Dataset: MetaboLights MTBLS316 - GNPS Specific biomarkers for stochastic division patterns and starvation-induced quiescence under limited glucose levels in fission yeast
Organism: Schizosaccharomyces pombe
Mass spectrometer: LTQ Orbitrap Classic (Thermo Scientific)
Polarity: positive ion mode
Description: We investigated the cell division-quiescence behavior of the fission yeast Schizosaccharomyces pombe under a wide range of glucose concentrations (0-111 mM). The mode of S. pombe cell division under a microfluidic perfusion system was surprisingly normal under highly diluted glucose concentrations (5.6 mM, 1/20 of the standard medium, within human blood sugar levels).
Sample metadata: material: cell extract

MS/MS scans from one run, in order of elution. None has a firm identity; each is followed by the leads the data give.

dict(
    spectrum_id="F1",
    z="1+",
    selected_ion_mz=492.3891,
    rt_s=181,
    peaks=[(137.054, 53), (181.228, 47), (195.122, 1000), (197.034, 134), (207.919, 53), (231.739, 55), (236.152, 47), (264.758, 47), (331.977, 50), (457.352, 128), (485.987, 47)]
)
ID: Mass differences fit H2O + NH3 to 457.352. Tentative formulas, best first: C26H54NO7+, score 0.21.

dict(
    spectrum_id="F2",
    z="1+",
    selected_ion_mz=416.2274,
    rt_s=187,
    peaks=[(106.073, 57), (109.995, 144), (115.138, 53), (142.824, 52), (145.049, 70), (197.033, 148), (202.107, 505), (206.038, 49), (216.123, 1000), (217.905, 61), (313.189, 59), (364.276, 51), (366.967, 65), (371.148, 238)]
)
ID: Unknown.

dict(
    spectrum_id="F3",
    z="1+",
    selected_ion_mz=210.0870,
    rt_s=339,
    peaks=[(72.075, 36), (76.961, 37), (82.032, 36), (83.934, 37), (96.039, 42), (105.883, 37), (109.998, 109, "C3N3O2+"), (132.087, 42), (134.988, 38), (166.097, 1000, "C8H12N3O+ (CO2 lost)"), (171.057, 41), (197.038, 115)]
)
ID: Best ion formula, uncertain: C9H12N3O3+.
